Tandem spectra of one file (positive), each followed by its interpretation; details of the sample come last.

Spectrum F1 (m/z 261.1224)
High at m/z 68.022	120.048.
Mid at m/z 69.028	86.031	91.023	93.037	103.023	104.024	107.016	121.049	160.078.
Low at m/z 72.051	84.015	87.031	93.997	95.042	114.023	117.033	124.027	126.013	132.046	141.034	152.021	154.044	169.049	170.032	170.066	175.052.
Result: Ion formula C14H17N2O3+; adduct and structure open. A better scan would help confirm this. Some main peaks are unassigned, so the spectrum may be mixed. tR 1.0 min.

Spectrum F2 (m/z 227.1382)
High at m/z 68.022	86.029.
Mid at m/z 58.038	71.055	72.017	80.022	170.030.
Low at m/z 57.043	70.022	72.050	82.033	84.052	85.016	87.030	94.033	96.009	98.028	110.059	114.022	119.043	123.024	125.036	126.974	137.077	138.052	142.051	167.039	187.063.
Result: Tentative composition C11H19N2O3+. A better scan would help confirm this. Some main peaks are unassigned, so the spectrum may be mixed. tR 1.0 min.

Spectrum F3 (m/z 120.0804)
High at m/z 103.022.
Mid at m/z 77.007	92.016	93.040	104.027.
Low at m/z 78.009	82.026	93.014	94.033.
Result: Tentative composition C8H10N+. tR 1.0 min.

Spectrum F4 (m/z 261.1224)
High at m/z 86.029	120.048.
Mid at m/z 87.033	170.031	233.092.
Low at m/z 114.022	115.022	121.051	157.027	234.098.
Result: Ion formula C14H17N2O3+; adduct and structure open. A better scan would help confirm this. tR 1.1 min.

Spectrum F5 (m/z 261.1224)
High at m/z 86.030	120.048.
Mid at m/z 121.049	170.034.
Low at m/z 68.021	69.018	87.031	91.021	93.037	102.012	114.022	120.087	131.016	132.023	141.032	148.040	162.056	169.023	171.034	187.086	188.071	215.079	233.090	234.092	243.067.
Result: Ion formula C14H17N2O3+; adduct and structure open. A better scan would help confirm this. Some main peaks are unassigned, so the spectrum may be mixed. tR 1.1 min.

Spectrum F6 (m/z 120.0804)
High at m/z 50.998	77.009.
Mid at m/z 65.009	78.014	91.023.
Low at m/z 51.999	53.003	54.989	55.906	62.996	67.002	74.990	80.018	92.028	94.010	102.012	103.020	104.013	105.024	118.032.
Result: Tentative composition C8H10N+. A better scan would help confirm this. Some main peaks are unassigned, so the spectrum may be mixed. tR 1.1 min.

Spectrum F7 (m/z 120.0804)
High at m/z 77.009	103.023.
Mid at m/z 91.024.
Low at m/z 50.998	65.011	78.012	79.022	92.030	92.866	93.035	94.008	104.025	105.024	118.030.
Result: Tentative composition C8H10N+. Some main peaks are unassigned, so the spectrum may be mixed. tR 1.1 min.

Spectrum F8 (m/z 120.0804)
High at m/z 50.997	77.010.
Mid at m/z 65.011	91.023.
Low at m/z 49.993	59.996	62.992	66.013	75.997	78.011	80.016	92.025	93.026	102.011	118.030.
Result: Tentative composition C8H10N+. A better scan would help confirm this. Some main peaks are unassigned, so the spectrum may be mixed. tR 1.1 min.

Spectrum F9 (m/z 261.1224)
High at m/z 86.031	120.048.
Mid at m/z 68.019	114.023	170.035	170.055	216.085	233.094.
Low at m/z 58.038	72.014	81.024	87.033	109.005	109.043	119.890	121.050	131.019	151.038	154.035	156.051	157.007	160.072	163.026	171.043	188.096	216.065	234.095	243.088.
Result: Tentative composition C14H17N2O3+. A better scan would help confirm this. Some main peaks are unassigned, so the spectrum may be mixed. tR 1.1 min.

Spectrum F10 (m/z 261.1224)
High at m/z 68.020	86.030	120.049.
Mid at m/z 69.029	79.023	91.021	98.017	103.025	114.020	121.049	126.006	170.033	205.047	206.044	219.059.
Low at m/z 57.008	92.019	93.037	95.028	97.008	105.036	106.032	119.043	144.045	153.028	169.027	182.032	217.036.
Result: Ion formula C14H17N2O3+; adduct and structure open. A better scan would help confirm this. Some main peaks are unassigned, so the spectrum may be mixed. tR 1.1 min.

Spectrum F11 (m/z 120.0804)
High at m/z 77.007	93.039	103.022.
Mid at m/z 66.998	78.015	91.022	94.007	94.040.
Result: Tentative composition C8H10N+. tR 1.1 min.

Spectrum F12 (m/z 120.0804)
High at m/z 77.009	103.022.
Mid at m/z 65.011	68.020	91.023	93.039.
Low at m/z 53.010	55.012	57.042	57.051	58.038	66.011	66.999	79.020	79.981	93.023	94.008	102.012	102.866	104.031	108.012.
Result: Tentative composition C8H10N+. Some main peaks are unassigned, so the spectrum may be mixed. tR 1.1 min.

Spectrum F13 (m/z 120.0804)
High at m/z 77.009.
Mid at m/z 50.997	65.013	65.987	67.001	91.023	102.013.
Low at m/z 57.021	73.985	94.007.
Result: Tentative composition C8H10N+. A better scan would help confirm this. Some main peaks are unassigned, so the spectrum may be mixed. tR 1.1 min.

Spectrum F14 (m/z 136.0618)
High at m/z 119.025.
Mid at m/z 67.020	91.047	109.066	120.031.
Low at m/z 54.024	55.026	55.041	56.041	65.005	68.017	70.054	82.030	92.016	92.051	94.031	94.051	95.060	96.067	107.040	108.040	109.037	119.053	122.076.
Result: Ion formula C5H6N5+; adduct and structure open. A better scan would help confirm this. Some main peaks are unassigned, so the spectrum may be mixed. tR 1.1 min.

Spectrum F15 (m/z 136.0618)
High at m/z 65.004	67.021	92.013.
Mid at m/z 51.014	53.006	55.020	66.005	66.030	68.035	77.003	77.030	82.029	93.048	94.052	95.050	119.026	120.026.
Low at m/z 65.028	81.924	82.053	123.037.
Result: Ion formula C5H6N5+; adduct and structure open. Some main peaks are unassigned, so the spectrum may be mixed. tR 1.1 min.

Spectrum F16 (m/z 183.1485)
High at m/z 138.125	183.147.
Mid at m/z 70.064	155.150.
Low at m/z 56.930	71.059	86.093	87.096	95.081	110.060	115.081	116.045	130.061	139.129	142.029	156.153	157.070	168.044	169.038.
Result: Tentative composition C10H19N2O+. A better scan would help confirm this. tR 1.2 min.

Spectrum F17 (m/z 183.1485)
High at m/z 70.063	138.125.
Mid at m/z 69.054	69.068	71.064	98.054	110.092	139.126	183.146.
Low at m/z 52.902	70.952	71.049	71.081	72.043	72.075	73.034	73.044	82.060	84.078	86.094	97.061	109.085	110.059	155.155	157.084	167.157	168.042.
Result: Ion formula C10H19N2O+; adduct and structure open. A better scan would help confirm this. Some main peaks are unassigned, so the spectrum may be mixed. tR 1.2 min.

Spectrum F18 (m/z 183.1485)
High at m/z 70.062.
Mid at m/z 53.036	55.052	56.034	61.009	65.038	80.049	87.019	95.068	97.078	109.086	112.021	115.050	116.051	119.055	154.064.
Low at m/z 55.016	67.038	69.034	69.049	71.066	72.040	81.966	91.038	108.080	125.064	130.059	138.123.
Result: Ion formula C10H19N2O+; adduct and structure open. A better scan would help confirm this. Some main peaks are unassigned, so the spectrum may be mixed. tR 1.2 min.

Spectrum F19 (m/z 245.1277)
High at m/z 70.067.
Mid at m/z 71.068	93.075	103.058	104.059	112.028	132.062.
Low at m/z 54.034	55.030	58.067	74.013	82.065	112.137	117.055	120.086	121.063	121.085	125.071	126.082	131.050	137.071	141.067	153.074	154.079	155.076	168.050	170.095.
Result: C14H17N2O2+; most likely C14H16N2O2 as [M+H]+. No structure assigned. Some main peaks are unassigned, so the spectrum may be mixed. tR 1.2 min.

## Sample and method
Sample origin: Antarctic bacteria
Instrument: Agilent QTOF
Preparation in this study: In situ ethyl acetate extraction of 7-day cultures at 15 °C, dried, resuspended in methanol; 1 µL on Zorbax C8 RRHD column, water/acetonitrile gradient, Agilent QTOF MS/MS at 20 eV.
Treatment: sodium nitroprusside (SNP)
Title: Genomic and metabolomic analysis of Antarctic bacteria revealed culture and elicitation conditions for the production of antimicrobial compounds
Tags: Metabolome, Antarctic, Bacteria
